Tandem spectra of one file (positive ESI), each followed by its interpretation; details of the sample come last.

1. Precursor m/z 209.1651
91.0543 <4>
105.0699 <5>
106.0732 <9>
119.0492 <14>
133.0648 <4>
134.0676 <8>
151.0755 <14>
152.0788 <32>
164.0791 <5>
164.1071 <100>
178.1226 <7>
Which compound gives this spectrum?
C12H21N2O+; most likely C12H20N2O as [M+H]+. No structure assigned. Estimated probability 0.88. RT 0.7 min.
Peak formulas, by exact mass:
91.0543 = C7H7+ loss of C5H14N2O
105.0699 = C8H9+ loss of C4H12N2O
164.1071 = C10H14NO+ loss of C2H7N
178.1226 = C11H16NO+ loss of CH5N
Structure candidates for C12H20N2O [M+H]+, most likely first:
2,6-bis[(dimethylamino)methyl]phenol, CN(C)Cc1cccc(CN(C)C)c1O: 0.11
2,4-bis[(dimethylamino)methyl]phenol, CN(C)Cc1ccc(O)c(CN(C)C)c1: 0.05
not listed: 0.84

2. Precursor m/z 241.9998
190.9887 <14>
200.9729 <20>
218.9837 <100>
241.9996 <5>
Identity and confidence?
Reads as inorganic or metal-containing ion. Estimated probability 0.80. RT 0.6 min.

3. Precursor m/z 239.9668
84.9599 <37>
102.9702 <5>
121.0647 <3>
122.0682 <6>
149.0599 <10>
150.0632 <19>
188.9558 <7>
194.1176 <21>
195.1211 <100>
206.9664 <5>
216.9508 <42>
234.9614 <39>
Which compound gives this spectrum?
Reads as inorganic or metal-containing ion. This scan alone may not settle the call. Estimated probability 0.78. RT 0.6 min.

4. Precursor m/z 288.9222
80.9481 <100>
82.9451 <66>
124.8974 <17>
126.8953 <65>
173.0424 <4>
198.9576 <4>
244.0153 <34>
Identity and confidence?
Reads as inorganic or metal-containing ion. Estimated probability 0.80. RT 0.6 min.

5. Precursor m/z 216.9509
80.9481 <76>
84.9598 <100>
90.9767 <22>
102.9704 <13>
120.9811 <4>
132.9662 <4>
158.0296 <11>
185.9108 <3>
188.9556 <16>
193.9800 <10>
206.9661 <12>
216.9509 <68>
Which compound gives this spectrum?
Reads as inorganic or metal-containing ion. Estimated probability 0.80. RT 0.6 min.

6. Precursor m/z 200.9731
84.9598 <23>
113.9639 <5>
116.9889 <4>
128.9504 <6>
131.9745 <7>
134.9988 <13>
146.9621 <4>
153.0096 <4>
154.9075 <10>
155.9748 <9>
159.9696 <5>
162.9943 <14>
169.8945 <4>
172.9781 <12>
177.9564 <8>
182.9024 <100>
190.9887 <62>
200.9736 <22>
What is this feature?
Probably not a sample metabolite as such: calcium adduct ion, CaC8H3NO3+. This scan alone may not settle the call. Estimated probability 0.91. RT 0.6 min.

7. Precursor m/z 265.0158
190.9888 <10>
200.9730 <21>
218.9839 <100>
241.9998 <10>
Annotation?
Reads as metal adduct ion. Estimated probability 0.66. RT 0.6 min.

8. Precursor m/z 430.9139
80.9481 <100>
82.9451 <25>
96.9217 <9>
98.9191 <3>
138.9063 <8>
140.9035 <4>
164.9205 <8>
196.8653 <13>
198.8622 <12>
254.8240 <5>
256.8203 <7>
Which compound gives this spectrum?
Reads as inorganic or metal-containing ion. Estimated probability 0.80. RT 0.6 min.

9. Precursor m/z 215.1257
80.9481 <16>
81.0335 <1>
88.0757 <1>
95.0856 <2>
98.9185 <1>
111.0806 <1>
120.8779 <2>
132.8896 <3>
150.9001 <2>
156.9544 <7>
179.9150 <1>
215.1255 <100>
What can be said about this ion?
Unassigned. RT 0.6 min.

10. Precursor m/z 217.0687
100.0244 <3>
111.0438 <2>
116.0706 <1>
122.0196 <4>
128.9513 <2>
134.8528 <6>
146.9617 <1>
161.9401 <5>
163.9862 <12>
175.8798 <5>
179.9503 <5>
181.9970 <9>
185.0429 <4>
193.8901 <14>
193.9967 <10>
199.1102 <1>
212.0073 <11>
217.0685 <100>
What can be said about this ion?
Ion formula probably C7H14NaO6+. This scan alone may not settle the call. RT 0.7 min.

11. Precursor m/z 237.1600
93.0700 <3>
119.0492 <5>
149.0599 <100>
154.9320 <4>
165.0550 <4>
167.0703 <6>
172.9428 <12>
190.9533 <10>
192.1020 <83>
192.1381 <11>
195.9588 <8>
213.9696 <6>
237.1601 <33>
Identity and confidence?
C13H21N2O2+; most likely C13H20N2O2 as [M+H]+. No structure assigned. Likely class: Benzene and substituted derivatives. Estimated probability 0.87. RT 0.8 min.
Peak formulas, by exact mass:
119.0492 = C8H7O+ loss of C5H14N2O
149.0599 = C9H9O2+ loss of C4H12N2
192.1020 = C11H14NO2+ loss of C2H7N
192.1381 = C12H18NO+ loss of CH3NO
237.1601 = C13H21N2O2+ (precursor)
Structure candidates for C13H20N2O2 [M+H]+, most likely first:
3,5-bis[(dimethylamino)methyl]-4-hydroxybenzaldehyde, CN(C)Cc1cc(C=O)cc(CN(C)C)c1O: 0.24
3,5-bis[(dimethylamino)methyl]benzoic acid, CN(C)Cc1cc(CN(C)C)cc(C(=O)O)c1: 0.06
not listed: 0.70

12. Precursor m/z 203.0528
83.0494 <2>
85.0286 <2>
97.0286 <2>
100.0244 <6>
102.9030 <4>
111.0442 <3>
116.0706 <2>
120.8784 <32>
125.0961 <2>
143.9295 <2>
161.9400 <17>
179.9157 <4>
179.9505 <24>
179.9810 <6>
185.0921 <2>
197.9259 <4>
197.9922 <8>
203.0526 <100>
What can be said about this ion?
Ion formula probably C6H12NaO6+. The call may need more than this one scan. RT 0.7 min.

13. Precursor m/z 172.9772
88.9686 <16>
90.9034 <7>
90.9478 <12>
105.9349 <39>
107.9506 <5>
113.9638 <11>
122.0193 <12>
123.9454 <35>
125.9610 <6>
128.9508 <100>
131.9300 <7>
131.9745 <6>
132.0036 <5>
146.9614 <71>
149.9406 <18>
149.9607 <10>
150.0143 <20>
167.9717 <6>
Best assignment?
Reads as inorganic or metal-containing ion. Estimated probability 0.80. RT 0.8 min.

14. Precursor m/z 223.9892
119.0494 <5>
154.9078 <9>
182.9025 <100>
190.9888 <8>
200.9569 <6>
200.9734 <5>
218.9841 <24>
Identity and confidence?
Reads as inorganic or metal-containing ion. Estimated probability 0.80. RT 0.6 min.

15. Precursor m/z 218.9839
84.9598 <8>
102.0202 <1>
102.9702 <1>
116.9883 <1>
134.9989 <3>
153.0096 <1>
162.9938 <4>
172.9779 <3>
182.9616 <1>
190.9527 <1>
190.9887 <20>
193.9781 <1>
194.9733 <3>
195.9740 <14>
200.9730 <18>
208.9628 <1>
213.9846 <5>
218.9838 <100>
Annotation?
Reads as inorganic or metal-containing ion. Estimated probability 0.80. RT 0.6 min.

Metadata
Source given for the study: environmental samples
Mass spectrometer: Q Exactive
Study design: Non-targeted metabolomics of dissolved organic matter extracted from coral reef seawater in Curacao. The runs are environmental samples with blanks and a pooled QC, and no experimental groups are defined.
Preparation in this study: DOM extracted from seawater by solid-phase extraction (PPL cartridges); analysed by LC-MS on a Q Exactive.
Material: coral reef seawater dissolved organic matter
Extract: solid-phase extraction (PPL)
Setting: coral reef
Method: Q Exactive LC-MS
Data set: DOM - Curacao Coral Reef
Repository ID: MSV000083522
